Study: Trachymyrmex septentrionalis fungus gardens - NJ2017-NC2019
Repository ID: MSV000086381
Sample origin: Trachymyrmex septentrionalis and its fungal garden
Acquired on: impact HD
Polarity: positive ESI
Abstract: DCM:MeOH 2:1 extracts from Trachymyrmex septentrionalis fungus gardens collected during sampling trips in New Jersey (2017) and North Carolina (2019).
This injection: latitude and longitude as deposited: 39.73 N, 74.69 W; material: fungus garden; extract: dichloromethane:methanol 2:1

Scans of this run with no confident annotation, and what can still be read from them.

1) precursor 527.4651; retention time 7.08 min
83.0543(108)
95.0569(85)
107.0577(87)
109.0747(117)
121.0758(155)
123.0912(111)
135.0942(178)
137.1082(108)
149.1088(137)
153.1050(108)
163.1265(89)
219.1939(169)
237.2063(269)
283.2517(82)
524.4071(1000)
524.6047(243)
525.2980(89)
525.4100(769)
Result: Fragments with one fitting formula: 123.0912 C7H11N2+, 121.0758 C7H9N2+. Formula: undetermined. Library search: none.

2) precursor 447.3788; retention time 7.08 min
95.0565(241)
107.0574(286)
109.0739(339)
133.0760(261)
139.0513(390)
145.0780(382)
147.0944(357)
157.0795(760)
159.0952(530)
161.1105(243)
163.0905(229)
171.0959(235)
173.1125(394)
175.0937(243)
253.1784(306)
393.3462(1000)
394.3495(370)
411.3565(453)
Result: Losses from the precursor: 2 H2O to 411.3565, 3 H2O to 393.3462. Fragments with one fitting formula: 133.0760 C8H9N2+. Formula: undetermined. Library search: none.

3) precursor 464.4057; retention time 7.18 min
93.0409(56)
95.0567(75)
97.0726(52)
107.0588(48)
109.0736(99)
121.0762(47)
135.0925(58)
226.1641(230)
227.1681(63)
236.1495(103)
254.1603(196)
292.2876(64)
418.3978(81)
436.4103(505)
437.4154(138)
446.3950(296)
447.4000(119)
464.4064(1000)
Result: Losses from the precursor: H2O to 446.3950, CO to 436.4103. Fragments with one fitting formula: 121.0762 C7H9N2+. Formula: undetermined. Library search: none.

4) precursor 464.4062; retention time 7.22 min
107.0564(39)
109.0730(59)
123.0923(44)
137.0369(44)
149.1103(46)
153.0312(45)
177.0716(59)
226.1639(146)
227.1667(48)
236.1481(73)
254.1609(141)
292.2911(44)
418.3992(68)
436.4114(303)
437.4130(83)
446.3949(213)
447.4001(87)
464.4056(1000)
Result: Losses from the precursor: H2O to 446.3949, CO to 436.4114, CH2O2 to 418.3992. Formula: undetermined. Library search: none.

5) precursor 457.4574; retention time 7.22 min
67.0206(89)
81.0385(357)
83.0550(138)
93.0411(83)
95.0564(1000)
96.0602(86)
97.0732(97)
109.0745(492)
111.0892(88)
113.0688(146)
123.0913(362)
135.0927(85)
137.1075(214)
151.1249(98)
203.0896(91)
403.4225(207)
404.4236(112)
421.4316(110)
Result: Fragments with one fitting formula: 137.1075 C8H13N2+, 123.0913 C7H11N2+. Formula: undetermined. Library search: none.

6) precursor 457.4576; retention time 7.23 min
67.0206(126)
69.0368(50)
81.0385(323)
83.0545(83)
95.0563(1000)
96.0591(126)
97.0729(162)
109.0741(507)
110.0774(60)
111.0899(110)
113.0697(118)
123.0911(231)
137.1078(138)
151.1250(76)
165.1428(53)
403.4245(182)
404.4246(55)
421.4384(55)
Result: Losses from the precursor: 3 H2O to 403.4245. Fragments with one fitting formula: 137.1078 C8H13N2+. Formula: undetermined. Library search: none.

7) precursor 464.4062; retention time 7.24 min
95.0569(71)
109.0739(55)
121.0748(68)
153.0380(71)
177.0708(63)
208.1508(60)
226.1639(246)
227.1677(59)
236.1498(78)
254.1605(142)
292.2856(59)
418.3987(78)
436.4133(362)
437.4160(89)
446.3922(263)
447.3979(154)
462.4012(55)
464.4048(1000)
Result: Losses from the precursor: CH2O2 to 418.3987. Formula: undetermined. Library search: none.

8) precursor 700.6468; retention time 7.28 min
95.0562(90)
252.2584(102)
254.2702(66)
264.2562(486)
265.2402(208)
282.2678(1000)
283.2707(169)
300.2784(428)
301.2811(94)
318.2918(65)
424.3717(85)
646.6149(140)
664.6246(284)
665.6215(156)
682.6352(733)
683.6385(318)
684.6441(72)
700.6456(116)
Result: Tentative composition C42H86NO6+. A better scan would help confirm this.
